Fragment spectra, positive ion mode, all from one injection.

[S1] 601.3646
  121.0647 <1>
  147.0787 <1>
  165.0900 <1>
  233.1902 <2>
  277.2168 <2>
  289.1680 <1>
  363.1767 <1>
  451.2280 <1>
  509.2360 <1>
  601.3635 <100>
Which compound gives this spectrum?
By mass alone: 121.0647 C8H9O+. Retention 534 s.

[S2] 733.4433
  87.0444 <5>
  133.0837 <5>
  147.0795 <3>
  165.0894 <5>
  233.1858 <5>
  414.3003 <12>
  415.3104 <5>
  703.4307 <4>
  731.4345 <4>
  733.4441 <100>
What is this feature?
Losses from the precursor: CH2O to 703.4307. By mass alone: 87.0444 C4H7O2+. Retention 525 s.

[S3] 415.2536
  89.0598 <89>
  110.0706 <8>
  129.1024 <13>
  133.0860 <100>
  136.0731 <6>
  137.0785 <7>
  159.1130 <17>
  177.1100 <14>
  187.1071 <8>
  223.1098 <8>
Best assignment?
By mass alone: 133.0860 C6H13O3+, 129.1024 C6H13N2O+, 110.0706 C5H8N3+, 89.0598 C4H9O2+. Often a marker: 133.0860 (polyethylene glycol unit), 89.0598 (polyethylene glycol unit); isomers are possible. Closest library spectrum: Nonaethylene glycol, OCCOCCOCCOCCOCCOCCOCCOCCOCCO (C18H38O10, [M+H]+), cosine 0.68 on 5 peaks; too weak to name it. Retention 179 s.

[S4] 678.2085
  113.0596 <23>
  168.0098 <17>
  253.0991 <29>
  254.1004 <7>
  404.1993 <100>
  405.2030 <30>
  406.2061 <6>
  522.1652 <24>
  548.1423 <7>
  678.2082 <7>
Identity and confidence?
By mass alone: 113.0596 C6H9O2+. Retention 293 s.

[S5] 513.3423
  87.0437 <100> "C4H7O2+"
  88.0481 <6>
  89.0596 <7>
  121.0645 <11> "C8H9O+"
  133.0857 <14>
  147.0787 <11>
  165.0903 <10> "C10H13O2+"
  233.1867 <27>
  277.2167 <16>
  278.2217 <6>
Annotation?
[M+H]+ of C28H48O8; best candidate, uncertain: CCCCCCCCc1ccc(OCCOCCOCCOCCOCCOCCOC(C)=O)cc1. (p = 0.65). Retention 432 s.
Structure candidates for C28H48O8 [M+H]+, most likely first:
  CCCCCCCCc1ccc(OCCOCCOCCOCCOCCOCCOC(C)=O)cc1: 65%
  none of these: 35%

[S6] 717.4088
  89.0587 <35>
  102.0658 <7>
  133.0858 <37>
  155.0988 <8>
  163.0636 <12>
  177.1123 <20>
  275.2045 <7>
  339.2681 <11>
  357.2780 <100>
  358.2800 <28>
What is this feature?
By mass alone: 133.0858 C6H13O3+, 102.0658 C3H8N3O+. Often a marker: 133.0858 (polyethylene glycol unit); isomers are possible. Retention 301 s.

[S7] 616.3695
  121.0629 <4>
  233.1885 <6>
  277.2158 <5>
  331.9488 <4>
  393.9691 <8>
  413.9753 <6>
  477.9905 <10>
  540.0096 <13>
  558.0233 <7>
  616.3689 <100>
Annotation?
No confident match or formula. Retention 539 s.

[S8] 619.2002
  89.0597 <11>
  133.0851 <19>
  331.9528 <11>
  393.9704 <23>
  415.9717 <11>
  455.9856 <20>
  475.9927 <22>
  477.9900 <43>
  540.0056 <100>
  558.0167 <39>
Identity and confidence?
By mass alone: 133.0851 C6H13O3+, 89.0597 C4H9O2+. Often a marker: 133.0851 (polyethylene glycol unit); isomers are possible. Retention 302 s.

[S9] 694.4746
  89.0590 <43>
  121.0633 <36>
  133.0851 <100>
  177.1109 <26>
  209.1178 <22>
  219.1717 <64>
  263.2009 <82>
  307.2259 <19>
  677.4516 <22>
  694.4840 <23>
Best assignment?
By mass alone: 133.0851 C6H13O3+, 89.0590 C4H9O2+. Often a marker: 133.0851 (polyethylene glycol unit), 89.0590 (polyethylene glycol unit); isomers are possible. Retention 388 s.

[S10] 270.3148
  85.0986 <2>
  102.1285 <4>
  184.2034 <3>
  186.2208 <24> "C12H28N+ loss of C6H12"
  187.2243 <4>
  270.3144 <100> "C18H40N+ precursor"
What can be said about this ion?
Ion formula C18H40N+; adduct and structure open. A better scan would help confirm this. (p = 0.96). Retention 360 s.

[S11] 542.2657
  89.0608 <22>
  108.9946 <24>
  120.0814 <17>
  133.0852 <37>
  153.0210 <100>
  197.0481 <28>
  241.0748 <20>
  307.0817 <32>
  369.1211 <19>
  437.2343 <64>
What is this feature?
By mass alone: 133.0852 C6H13O3+. Often a marker: 133.0852 (polyethylene glycol unit); isomers are possible. Retention 170 s.

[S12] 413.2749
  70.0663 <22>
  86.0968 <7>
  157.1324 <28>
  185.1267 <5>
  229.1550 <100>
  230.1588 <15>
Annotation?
Ion formula C20H37N4O5+; adduct and structure open. A better scan would help confirm this. Retention 199 s.

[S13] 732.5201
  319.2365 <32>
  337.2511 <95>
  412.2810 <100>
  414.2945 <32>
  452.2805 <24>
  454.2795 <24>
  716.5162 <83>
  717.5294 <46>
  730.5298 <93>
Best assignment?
Ion formula probably C44H71NNaO6+. A better scan would help confirm this. Retention 574 s.

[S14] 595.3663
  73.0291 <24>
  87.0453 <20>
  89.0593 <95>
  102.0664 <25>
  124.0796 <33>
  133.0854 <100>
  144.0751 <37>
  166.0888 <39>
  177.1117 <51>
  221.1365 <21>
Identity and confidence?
By mass alone: 133.0854 C6H13O3+, 89.0593 C4H9O2+. Often a marker: 133.0854 (polyethylene glycol unit), 89.0593 (polyethylene glycol unit); isomers are possible. Retention 300 s.

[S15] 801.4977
  89.0599 <1> "C4H9O2+"
  133.0851 <1> "C6H13O3+"
  177.1115 <1> "C8H17O4+"
  233.1896 <1> "C16H25O+"
  234.1926 <1>
  277.2159 <1> "C18H29O2+"
  278.2192 <1>
  798.5478 <1>
  801.4982 <100> "C40H74NaO14+ precursor"
Best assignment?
Ion formula probably C40H74NaO14+. This ion alone may not settle the call. (p = 0.72). Retention 393 s.

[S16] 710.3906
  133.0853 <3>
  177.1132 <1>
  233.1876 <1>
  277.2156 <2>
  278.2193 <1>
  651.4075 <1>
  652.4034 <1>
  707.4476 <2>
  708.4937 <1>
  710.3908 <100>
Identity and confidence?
By mass alone: 133.0853 C6H13O3+. Often a marker: 133.0853 (polyethylene glycol unit); isomers are possible. Retention 437 s.

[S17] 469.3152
  87.0439 <100> "C4H7O2+"
  121.0666 <12>
  163.1125 <5>
  165.0885 <6>
  177.1254 <7>
  233.1893 <23> "C16H25O+"
  265.0966 <5>
  277.2133 <11>
Annotation?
Ion formula probably C26H45O7+. This ion alone may not settle the call. (p = 0.75). Retention 434 s.

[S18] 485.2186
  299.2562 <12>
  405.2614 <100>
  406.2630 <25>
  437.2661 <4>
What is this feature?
Ion formula probably C22H38NaO8S+. Retention 359 s.

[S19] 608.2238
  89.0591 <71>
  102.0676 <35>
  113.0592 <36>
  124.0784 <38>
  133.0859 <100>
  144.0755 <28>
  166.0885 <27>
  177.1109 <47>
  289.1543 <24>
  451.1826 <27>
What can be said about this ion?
By mass alone: 133.0859 C6H13O3+, 113.0592 C6H9O2+, 89.0591 C4H9O2+. Often a marker: 133.0859 (polyethylene glycol unit), 89.0591 (polyethylene glycol unit); isomers are possible. Retention 302 s.

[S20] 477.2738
  87.0445 <8> "C4H7O2+"
  91.0548 <3> "C7H7+"
  153.0510 <3>
  165.0902 <7> "C10H13O2+"
  233.1895 <3> "C16H25O+"
  257.1394 <4> "C16H19NO2+•"
  407.2045 <3>
  451.2327 <3>
  474.2627 <4>
  477.2735 <100> "C29H37N2O4+ precursor"
What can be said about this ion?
Ion formula probably C29H37N2O4+. (p = 0.50). Retention 421 s.

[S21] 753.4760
  89.0598 <6> "C4H9O2+"
  117.0918 <2>
  124.0809 <2>
  128.9524 <2>
  129.0913 <7> "C7H13O2+"
  133.0863 <3> "C6H13O3+"
  166.0918 <2>
  232.1278 <3>
  277.2123 <2> "C16H30NaO2+"
  753.4764 <100> "C39H70NaO12+ precursor"
What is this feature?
Ion formula probably C39H70NaO12+. This ion alone may not settle the call. (p = 0.65). Retention 470 s.

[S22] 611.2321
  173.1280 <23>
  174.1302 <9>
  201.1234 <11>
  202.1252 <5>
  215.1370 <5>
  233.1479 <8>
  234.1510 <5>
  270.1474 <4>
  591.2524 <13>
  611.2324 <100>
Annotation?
By mass alone: 173.1280 C8H17N2O2+. Retention 178 s.

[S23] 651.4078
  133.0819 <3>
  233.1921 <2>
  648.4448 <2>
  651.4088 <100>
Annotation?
Ion formula C34H60NaO10+; adduct and structure open. This ion alone may not settle the call. Retention 462 s.

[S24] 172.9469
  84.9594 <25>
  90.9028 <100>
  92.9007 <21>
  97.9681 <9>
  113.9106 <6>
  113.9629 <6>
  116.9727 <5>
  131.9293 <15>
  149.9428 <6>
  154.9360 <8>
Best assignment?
Likely inorganic or metal-containing ion. (p = 0.80). Retention 735 s.

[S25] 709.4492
  124.0798 <1>
  129.0911 <1> "C7H13O2+"
  130.0952 <1>
  133.0860 <5>
  177.1093 <1>
  233.1907 <1>
  277.2135 <2> "C16H30NaO2+"
  325.2148 <1> "C22H29O2+"
  706.5042 <2>
  709.4479 <100> "C37H66NaO11+ precursor"
Identity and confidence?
Likely formula C37H66O11 ([M+Na]+, ion C37H66NaO11+). This ion alone may not settle the call. (p = 0.87). Retention 471 s.

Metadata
Species: Homo sapiens
Instrument: maXis
Preparation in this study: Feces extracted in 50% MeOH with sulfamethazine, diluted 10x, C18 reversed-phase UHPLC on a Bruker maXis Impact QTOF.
Run details: clinical group: HIV infection with opioid and methamphetamine addiction; material: feces; extract: 50% methanol; method: C18 RP-UHPLC, Bruker maXis Impact; treatment: with buffer
Project: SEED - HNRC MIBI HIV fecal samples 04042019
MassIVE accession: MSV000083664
